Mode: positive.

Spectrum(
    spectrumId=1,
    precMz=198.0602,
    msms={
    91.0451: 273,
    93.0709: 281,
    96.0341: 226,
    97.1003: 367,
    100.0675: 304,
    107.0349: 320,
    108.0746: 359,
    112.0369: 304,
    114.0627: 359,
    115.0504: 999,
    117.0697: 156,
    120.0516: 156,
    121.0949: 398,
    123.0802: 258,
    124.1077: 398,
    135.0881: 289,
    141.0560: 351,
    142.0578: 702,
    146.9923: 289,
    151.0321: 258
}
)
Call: By mass alone: 93.0709 C7H9+. tR 10.6 min.

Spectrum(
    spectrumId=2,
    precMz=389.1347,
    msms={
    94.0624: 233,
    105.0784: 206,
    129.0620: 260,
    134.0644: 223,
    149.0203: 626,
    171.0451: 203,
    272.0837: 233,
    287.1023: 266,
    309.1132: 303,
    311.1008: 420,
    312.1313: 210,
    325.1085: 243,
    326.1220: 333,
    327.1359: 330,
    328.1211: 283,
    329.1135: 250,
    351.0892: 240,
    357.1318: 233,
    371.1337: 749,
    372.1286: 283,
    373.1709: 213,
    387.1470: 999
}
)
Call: Mass differences fit C2H4O2 to 329.1135. tR 10.0 min.

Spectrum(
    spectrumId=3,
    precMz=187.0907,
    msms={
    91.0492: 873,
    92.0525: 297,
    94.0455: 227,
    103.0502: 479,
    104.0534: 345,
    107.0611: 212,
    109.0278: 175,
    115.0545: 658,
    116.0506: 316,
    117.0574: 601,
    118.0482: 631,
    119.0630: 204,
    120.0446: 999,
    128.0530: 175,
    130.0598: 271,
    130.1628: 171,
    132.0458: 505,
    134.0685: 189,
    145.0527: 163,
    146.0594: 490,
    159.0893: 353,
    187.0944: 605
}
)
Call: Unknown. tR 10.4 min.

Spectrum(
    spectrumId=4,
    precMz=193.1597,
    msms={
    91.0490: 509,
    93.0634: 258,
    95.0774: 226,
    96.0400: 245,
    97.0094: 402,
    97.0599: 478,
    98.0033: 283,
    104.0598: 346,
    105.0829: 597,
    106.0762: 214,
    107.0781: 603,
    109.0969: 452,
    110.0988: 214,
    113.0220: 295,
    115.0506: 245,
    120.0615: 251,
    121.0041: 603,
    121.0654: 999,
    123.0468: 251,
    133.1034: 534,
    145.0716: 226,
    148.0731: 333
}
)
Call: Ion C13H21O+, likely [M+H]+ of C13H20O; structure open. Much of the strong signal is not assigned to this ion. tR 10.9 min.

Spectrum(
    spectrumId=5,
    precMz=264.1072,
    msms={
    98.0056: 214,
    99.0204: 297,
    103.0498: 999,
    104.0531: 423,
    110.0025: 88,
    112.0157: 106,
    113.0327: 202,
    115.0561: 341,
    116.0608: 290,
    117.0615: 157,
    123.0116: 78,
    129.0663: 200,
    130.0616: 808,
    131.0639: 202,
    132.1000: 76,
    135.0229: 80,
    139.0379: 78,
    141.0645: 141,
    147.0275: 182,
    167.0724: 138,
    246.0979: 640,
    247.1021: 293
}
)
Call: By mass alone: 103.0498 C3H7N2O2+. tR 10.6 min.

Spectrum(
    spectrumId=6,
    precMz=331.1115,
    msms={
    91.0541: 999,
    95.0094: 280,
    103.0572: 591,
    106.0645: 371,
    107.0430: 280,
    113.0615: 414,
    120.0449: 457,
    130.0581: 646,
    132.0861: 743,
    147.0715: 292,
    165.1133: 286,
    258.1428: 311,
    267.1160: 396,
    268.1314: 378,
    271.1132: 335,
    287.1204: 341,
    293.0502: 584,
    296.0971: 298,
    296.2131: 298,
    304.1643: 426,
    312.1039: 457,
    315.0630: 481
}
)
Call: Mass differences fit CO2 to 287.1204. By mass alone: 91.0541 C7H7+. Often a marker: 91.0541 (benzyl or tropylium); isomers are possible. tR 10.1 min.

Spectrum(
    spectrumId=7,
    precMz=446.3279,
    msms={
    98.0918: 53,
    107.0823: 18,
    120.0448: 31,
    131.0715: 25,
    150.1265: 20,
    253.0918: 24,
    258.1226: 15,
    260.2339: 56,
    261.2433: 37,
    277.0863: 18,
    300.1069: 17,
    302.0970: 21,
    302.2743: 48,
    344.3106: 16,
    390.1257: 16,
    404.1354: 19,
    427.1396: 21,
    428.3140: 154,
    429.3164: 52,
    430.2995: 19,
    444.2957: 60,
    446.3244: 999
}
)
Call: Best ion formula, uncertain: C27H44NO4+. tR 10.3 min.

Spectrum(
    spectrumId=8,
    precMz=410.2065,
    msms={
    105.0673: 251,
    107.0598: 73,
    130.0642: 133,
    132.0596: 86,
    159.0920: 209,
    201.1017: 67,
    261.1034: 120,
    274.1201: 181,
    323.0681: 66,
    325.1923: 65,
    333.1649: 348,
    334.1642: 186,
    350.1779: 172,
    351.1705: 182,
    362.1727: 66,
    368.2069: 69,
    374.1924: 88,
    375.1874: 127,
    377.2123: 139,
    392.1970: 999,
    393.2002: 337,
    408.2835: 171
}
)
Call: Mass differences fit H2O to 392.1970. By mass alone: 159.0920 C10H11N2+. Often a marker: 159.0920 (tryptophan immonium); isomers are possible. tR 10.7 min.

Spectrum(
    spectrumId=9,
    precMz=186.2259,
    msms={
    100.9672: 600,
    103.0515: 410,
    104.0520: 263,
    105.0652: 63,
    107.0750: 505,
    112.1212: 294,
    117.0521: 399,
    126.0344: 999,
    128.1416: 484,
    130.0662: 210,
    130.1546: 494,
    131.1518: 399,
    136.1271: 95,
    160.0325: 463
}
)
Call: Unknown. tR 10.2 min.

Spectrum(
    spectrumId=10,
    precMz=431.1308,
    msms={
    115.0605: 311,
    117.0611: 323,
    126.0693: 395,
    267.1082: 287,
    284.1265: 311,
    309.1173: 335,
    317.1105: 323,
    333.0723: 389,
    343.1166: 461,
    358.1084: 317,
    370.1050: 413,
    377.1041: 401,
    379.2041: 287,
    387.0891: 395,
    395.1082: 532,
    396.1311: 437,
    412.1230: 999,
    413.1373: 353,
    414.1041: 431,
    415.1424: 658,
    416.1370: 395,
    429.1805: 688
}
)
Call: Mass differences fit NH3 to 414.1041, 2 H2O to 395.1082. tR 10.0 min.

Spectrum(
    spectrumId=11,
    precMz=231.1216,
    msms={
    91.0500: 104,
    102.0428: 51,
    103.0512: 304,
    104.0413: 32,
    105.0602: 22,
    114.0530: 98,
    115.0524: 84,
    117.0535: 96,
    118.0638: (521, "C6H9NNa+"),
    119.0636: 65,
    130.0637: (999, "C7H9NNa+"),
    131.0711: 56,
    133.9230: 24,
    140.0507: 33,
    143.0730: 20,
    144.0859: 23,
    157.0740: 37,
    158.0731: 41,
    175.0803: 33,
    214.0784: 23
}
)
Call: Best ion formula, uncertain: C10H16N4NaO+. Confidence 0.51. tR 10.3 min.

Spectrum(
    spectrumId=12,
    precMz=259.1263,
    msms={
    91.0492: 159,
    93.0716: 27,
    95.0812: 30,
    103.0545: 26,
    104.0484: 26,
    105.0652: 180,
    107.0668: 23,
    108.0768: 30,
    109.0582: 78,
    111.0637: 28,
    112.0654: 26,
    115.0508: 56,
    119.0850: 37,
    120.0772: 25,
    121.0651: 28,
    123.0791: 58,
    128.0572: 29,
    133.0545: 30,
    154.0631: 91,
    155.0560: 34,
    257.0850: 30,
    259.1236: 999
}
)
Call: By mass alone: 105.0652 C3H9N2O2+, 103.0545 C8H7+. tR 10.5 min.

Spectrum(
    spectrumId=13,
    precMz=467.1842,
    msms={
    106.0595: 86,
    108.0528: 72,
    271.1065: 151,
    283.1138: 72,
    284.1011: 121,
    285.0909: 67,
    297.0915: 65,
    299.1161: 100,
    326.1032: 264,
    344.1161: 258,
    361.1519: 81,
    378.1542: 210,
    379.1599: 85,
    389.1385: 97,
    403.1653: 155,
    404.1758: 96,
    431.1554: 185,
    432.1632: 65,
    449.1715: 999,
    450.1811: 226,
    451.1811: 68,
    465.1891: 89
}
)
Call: Mass differences fit H2O to 449.1715, CH2O2 + H2O to 403.1653. tR 10.3 min.

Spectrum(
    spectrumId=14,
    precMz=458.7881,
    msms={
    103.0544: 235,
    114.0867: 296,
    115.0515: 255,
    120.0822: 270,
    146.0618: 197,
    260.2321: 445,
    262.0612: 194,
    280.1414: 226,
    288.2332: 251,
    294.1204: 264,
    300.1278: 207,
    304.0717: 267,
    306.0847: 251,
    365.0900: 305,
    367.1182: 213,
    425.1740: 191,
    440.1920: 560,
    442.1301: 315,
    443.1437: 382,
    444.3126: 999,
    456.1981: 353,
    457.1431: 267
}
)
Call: By mass alone: 120.0822 C8H10N+, 103.0544 C8H7+. Often a marker: 120.0822 (phenylalanine immonium); isomers are possible. tR 10.1 min.

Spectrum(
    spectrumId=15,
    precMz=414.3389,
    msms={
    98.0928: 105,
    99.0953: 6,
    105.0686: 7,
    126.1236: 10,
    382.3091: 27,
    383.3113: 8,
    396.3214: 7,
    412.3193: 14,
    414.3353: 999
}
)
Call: Ion C27H44NO2+, likely [M+H]+ of C27H43NO2; structure open. tR 10.9 min.

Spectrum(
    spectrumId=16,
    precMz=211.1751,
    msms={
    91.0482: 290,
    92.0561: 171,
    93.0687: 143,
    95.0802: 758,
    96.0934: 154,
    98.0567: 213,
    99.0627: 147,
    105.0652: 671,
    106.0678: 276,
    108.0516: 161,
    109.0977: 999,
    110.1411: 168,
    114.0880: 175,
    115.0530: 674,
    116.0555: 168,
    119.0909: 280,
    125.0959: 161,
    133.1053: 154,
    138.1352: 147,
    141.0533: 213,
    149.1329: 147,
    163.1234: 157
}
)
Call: No annotation. tR 10.6 min.

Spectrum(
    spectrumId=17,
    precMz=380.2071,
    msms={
    92.0409: 75,
    106.0737: 70,
    118.0582: 115,
    120.0449: (999, "C7H6NO+"),
    121.0453: 114,
    132.0401: 85,
    146.0573: 92,
    271.1462: 79,
    276.1159: (180, "C19H16O2+•"),
    284.1526: 114,
    288.1580: 366,
    291.1745: 102,
    297.0678: 70,
    300.1835: (99, "C15H26NO5+"),
    326.1705: 186,
    333.1415: 69,
    337.1394: 76,
    344.1834: 209,
    347.1360: 76,
    362.2192: 95,
    363.1148: 75,
    378.1555: 74
}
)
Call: Best ion formula, uncertain: C20H30NO6+. Confidence 0.69. tR 10.8 min.

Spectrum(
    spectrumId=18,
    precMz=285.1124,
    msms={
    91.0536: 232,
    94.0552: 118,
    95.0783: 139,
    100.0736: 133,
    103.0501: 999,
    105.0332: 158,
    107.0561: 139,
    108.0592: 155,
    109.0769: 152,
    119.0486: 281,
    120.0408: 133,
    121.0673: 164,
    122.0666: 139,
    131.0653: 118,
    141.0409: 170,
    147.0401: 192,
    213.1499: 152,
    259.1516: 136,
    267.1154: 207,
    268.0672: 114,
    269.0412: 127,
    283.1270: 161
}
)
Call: By mass alone: 109.0769 C6H9N2+, 103.0501 C3H7N2O2+. tR 10.3 min.

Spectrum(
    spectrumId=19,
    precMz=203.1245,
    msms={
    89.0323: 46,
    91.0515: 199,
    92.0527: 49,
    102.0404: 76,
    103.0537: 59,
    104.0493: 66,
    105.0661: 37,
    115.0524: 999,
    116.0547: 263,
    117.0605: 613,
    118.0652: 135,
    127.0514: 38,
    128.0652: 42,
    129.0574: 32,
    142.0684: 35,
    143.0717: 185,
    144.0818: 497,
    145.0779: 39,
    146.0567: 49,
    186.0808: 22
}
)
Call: No confident match or formula. tR 10.5 min.

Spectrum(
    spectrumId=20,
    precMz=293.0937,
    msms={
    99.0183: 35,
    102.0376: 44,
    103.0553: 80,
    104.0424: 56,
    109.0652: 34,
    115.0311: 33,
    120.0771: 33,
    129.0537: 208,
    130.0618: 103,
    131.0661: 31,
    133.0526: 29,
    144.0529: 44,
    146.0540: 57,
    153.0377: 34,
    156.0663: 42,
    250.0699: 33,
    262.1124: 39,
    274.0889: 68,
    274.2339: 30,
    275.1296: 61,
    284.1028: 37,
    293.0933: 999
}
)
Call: Best ion formula, uncertain: C17H13N2O3+. tR 10.5 min.

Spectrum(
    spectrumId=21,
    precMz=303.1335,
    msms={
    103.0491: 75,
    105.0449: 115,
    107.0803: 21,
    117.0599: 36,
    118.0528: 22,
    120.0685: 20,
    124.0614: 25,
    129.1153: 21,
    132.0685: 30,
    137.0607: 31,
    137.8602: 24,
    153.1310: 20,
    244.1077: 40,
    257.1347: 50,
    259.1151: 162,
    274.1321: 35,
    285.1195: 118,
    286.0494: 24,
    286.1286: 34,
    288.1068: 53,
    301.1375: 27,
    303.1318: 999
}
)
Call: By mass alone: 105.0449 C6H5N2+. tR 10.0 min.

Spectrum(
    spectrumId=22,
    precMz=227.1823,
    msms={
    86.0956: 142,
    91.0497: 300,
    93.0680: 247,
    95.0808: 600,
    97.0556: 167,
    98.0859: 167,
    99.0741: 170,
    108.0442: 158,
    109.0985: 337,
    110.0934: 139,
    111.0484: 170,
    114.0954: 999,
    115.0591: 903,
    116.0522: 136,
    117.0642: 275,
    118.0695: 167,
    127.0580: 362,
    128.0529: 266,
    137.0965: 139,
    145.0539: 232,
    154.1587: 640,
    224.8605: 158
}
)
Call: The ion at 114.0954 would be the monomer if this is a proton-bound dimer. By mass alone: 86.0956 C5H12N+. tR 10.9 min.

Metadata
Organism or sample type: Streptomyces
Instrument: GCT
This injection: material: bacterial culture isolated from marine sponge; setting: marine sponge-associated
Data set: Streptomyces from around Sabang island
